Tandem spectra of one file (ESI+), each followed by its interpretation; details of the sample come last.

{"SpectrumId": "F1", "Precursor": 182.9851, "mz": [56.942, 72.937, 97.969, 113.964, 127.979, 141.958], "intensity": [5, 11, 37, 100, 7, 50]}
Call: Likely inorganic or metal-containing ion. tR 251 s.

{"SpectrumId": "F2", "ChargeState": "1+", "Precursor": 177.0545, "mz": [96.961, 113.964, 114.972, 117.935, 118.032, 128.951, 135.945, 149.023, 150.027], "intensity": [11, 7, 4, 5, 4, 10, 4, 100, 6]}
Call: Tentatively Monoethyl phthalate, CCOC(=O)c1ccccc1C(=O)O (C10H10O4, [M+H-H2O]+). tR 252 s.
Assigned peaks: 149.023 C8H5O3+
Chance of each structure for C10H10O4 [M+H-H2O]+: Monoethyl phthalate, CCOC(=O)c1ccccc1C(=O)O 0.52 | not listed 0.48

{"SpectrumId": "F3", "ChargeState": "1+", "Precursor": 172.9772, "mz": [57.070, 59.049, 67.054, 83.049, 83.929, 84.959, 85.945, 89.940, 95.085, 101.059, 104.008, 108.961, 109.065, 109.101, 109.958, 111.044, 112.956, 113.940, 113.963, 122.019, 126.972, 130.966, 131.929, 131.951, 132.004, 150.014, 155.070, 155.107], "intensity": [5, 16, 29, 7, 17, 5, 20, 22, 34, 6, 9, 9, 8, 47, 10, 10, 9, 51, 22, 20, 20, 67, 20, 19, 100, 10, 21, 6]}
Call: Probably not a sample metabolite as such: iron adduct ion, FeC4H7NO3+. tR 252 s.

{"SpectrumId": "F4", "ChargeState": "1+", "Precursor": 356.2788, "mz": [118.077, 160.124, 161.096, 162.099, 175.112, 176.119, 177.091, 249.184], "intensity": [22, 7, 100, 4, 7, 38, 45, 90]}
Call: Tentatively 1,4-bis(2-tert-butylperoxypropan-2-yl)benzene, CC(C)(C)OOC(C)(C)c1ccc(C(C)(C)OOC(C)(C)C)cc1 (C20H34O4, [M+NH4]+). tR 252 s.
Assigned peaks: 118.077 C9H10+• | 161.096 C11H13O+ | 175.112 C12H15O+ | 176.119 C12H16O+• | 177.091 C11H13O2+
Chance of each structure for C20H34O4 [M+NH4]+: 1,4-bis(2-tert-butylperoxypropan-2-yl)benzene, CC(C)(C)OOC(C)(C)c1ccc(C(C)(C)OOC(C)(C)C)cc1 0.57 | not listed 0.43

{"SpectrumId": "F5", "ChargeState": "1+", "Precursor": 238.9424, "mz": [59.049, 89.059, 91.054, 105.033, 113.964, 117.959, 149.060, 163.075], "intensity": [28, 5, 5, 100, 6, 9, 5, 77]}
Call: Unassigned. tR 252 s.

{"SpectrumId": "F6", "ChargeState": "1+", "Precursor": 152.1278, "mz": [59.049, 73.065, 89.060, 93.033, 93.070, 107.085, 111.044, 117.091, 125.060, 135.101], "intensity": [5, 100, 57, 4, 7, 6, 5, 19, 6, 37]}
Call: Tentatively 2-(2-Ethoxyethoxy)ethanol, CCOCCOCCO (C6H14O3, [M+NH4]+). Class: Organooxygen compounds. tR 252 s.
Assigned peaks: 59.049 C3H7O+ | 73.065 C4H9O+ | 89.060 C4H9O2+ | 117.091 C6H13O2+ | 135.101 C6H15O3+
Chance of each structure for C6H14O3 [M+NH4]+: 2-(2-Ethoxyethoxy)ethanol, CCOCCOCCO 0.54 | not listed 0.46

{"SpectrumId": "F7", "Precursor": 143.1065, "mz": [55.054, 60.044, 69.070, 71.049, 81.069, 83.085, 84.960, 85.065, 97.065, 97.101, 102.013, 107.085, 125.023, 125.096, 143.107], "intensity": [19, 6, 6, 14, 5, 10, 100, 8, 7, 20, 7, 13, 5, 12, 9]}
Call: C8H15O2+; most likely C8H14O2 as [M+H]+. No structure assigned. Some main peaks are unassigned, so the spectrum may be mixed. tR 253 s.

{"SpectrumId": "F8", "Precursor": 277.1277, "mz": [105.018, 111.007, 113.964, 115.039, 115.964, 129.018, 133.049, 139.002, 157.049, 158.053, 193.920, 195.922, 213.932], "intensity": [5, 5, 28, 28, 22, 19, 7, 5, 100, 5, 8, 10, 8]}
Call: [M+H]+ of C12H20O7, probably Triethyl citrate, CCOC(=O)CC(O)(CC(=O)OCC)C(=O)OCC. Class: Carboxylic acids and derivatives. tR 253 s.
Assigned peaks: 105.018 C3H5O4+ | 111.007 C5H3O3+ | 115.039 C5H7O3+ | 129.018 C5H5O4+ | 133.049 C5H9O4+ | 157.049 C7H9O4+
Chance of each structure for C12H20O7 [M+H]+: Triethyl citrate, CCOC(=O)CC(O)(CC(=O)OCC)C(=O)OCC 0.73 | not listed 0.27

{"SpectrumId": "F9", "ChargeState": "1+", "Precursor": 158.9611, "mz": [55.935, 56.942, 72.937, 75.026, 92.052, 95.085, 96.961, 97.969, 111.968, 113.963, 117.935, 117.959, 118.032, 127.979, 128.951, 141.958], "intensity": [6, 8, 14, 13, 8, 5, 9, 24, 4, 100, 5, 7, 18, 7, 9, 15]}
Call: Likely inorganic or metal-containing ion. tR 253 s.

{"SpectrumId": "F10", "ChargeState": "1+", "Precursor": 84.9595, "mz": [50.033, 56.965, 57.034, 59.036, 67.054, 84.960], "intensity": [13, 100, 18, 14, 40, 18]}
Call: Precursor loses CO to 56.965. tR 254 s.

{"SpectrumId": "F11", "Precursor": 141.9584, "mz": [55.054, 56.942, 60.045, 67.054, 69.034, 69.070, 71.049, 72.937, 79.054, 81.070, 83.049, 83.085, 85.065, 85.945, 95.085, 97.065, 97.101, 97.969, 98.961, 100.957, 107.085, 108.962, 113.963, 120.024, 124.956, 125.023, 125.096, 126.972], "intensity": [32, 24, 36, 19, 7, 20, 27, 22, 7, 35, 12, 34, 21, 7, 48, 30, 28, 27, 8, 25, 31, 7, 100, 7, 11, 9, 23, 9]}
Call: Probably not a sample metabolite as such: iron adduct ion, FeC3H4NO2+. tR 254 s.

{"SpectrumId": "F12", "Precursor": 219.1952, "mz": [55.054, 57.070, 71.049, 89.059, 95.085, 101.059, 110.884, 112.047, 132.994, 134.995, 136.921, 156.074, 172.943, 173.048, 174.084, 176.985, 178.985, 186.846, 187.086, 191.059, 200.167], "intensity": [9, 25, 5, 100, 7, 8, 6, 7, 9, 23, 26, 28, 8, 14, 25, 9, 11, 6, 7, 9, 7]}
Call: Tentative composition C12H27O3+. tR 254 s.

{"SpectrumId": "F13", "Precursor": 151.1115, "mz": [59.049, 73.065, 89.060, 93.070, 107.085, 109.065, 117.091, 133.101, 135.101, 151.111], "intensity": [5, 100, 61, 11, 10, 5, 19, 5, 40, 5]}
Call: Composition C10H15O+; not identified further. Some main peaks are unassigned, so the spectrum may be mixed. tR 254 s.

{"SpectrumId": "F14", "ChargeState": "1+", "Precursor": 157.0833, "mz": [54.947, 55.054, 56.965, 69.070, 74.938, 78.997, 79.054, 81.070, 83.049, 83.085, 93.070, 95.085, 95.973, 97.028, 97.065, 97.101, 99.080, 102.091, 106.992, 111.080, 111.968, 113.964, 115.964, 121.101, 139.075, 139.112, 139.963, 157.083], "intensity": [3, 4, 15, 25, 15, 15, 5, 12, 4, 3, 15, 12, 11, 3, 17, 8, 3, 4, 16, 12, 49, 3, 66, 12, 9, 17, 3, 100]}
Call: Composition C6H14NaO3+; not identified further. This ion alone may not settle the call. Some main peaks are unassigned, so the spectrum may be mixed. tR 255 s.

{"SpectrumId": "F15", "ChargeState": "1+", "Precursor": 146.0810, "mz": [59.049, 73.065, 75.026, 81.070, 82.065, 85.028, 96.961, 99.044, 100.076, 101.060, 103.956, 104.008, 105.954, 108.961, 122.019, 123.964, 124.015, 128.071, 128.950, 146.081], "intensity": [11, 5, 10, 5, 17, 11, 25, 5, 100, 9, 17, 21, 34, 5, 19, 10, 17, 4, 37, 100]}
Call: C6H12NO3+; most likely C6H11NO3 as [M+H]+. No structure assigned. tR 255 s.

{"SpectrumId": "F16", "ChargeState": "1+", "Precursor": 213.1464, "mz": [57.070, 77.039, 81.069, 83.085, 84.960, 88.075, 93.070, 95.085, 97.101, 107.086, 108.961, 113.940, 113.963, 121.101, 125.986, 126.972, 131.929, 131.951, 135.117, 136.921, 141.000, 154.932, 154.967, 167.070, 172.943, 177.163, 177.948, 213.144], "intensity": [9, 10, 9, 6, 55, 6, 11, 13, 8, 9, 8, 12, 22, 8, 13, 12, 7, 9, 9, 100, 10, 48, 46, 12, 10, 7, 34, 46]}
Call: Tentative composition C10H22NaO3+. This ion alone may not settle the call. Some main peaks are unassigned, so the spectrum may be mixed. tR 256 s.

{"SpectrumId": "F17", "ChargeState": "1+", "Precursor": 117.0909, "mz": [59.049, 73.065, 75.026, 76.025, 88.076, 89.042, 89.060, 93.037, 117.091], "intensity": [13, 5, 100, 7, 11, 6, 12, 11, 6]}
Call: Composition C6H13O2+; not identified further. A better scan would help confirm this. Some main peaks are unassigned, so the spectrum may be mixed. tR 256 s.

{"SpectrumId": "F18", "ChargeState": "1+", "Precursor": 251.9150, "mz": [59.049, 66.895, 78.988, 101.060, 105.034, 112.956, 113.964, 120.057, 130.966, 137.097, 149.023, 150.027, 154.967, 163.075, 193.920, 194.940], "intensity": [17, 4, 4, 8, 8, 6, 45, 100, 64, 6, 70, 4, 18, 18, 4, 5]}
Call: No annotation. tR 256 s.

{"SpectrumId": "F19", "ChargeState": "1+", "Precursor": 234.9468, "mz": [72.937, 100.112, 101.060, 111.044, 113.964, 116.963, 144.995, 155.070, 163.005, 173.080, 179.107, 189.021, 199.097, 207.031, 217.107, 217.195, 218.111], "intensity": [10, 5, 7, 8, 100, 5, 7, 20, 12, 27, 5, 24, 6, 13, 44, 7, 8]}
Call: Probably not a sample metabolite as such: iron adduct ion, FeC4H7N2O4S+. tR 256 s.

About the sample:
The study covers: Aspergillaceae sp., Meruliaceae sp.
Instrument: Q Exactive Plus
Study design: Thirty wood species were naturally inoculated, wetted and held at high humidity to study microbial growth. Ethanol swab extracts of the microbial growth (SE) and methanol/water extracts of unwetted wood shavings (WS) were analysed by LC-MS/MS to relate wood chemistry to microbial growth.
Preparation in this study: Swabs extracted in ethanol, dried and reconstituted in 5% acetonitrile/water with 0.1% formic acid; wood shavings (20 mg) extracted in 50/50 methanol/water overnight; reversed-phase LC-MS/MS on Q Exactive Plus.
Extract: 50/50 methanol/water
Material: unwetted wood shavings
Study: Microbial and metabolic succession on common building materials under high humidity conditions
